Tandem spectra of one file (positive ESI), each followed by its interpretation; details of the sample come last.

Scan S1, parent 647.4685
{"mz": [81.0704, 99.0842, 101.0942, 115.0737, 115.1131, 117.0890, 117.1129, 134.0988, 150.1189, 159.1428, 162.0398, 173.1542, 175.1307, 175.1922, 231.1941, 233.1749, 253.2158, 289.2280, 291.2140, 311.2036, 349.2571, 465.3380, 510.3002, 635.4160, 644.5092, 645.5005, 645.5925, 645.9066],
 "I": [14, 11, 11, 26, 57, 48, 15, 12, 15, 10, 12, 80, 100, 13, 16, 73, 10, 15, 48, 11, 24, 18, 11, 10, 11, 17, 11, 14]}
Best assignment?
Fragments with one fitting formula: 117.1129 C4H13N4+, 115.1131 C7H15O+, 81.0704 C6H9+. Elutes at 9.3 min.

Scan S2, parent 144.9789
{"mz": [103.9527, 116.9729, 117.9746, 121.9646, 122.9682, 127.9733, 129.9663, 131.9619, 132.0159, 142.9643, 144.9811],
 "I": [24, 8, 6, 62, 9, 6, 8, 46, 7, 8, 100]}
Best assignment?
Reads as inorganic or metal-containing ion. (p = 0.80). Elutes at 9.5 min.

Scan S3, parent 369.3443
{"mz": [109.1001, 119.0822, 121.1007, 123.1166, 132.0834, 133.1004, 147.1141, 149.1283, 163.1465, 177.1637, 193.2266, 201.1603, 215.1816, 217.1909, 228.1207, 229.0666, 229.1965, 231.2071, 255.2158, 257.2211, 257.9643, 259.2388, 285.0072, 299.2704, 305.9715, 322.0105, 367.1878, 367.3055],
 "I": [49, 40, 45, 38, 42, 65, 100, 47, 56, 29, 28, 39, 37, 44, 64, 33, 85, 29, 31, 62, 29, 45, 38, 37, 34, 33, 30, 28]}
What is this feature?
Ranked ion formulas (unconfirmed): C22H45N2O2+ (score 0.12, explains 66%). Elutes at 9.6 min.

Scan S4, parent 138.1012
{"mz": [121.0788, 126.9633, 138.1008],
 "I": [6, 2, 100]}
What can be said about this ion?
The ion is C7H12N3+. A better scan would help confirm this. Elutes at 9.9 min.

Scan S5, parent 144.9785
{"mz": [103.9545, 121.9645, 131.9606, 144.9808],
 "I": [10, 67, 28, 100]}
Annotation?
Reads as inorganic or metal-containing ion. (p = 0.80). Elutes at 9.9 min.

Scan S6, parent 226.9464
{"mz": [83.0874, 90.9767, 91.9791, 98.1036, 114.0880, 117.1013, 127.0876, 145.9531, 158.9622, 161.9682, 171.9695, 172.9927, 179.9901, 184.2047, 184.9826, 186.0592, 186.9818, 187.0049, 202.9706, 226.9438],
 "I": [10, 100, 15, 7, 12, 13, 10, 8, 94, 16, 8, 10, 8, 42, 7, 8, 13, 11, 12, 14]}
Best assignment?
Reads as inorganic or metal-containing ion. A better scan would help confirm this. (p = 0.75). Elutes at 10.0 min.

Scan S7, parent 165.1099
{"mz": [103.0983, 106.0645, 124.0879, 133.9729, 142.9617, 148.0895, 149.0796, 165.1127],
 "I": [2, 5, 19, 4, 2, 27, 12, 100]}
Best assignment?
Tentative composition C6H14N4Na+. A better scan would help confirm this. Elutes at 10.0 min.

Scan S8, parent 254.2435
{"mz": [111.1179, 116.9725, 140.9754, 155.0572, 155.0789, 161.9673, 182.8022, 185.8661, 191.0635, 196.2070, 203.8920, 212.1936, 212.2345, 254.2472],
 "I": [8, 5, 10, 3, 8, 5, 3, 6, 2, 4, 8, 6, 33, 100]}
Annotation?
Losses from the precursor: C2H2O to 212.2345. Elutes at 10.0 min.

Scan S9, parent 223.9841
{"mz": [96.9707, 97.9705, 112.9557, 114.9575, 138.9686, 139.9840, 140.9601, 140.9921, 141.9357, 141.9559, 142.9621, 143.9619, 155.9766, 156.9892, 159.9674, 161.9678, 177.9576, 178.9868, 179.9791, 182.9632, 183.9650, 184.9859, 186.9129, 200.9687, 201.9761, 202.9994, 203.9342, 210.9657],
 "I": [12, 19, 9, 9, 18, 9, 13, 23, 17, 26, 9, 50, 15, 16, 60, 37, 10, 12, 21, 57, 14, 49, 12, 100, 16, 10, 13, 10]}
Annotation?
Reads as inorganic or metal-containing ion. (p = 0.80). Elutes at 10.0 min.

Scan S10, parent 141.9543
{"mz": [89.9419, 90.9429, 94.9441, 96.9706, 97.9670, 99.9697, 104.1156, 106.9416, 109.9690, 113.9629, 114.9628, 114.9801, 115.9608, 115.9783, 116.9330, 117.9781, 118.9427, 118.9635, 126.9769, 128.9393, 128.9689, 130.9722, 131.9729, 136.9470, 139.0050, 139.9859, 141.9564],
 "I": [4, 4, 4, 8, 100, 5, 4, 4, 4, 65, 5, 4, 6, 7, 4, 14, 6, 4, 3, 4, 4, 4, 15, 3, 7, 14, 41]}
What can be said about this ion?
Reads as inorganic or metal-containing ion. (p = 0.80). Elutes at 10.0 min.

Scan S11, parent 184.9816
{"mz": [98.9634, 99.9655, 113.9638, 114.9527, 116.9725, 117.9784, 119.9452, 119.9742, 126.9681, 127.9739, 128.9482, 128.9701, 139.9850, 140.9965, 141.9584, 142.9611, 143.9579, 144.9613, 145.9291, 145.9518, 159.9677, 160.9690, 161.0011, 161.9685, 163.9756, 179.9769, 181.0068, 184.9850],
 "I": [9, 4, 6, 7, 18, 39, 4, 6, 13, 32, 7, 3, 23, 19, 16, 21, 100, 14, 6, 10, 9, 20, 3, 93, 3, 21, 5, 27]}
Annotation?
Reads as inorganic or metal-containing ion. (p = 0.80). Elutes at 10.0 min.

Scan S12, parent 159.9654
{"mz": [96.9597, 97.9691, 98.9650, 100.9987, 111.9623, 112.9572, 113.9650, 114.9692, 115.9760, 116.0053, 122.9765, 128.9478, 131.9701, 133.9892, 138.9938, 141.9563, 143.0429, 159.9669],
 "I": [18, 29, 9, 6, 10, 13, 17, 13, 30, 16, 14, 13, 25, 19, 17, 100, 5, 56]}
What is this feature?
Reads as inorganic or metal-containing ion. A better scan would help confirm this. (p = 0.77). Elutes at 10.0 min.

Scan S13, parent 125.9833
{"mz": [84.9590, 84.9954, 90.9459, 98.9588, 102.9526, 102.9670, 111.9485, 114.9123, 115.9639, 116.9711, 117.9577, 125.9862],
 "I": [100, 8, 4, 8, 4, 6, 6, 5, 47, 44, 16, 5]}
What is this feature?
Reads as inorganic or metal-containing ion. (p = 0.80). Elutes at 10.0 min.

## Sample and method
Source: Homo sapiens
Instrument: maXis
Preparation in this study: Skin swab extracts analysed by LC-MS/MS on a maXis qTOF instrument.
Run details: material: skin swab extract
Dataset: skin swabs
Repository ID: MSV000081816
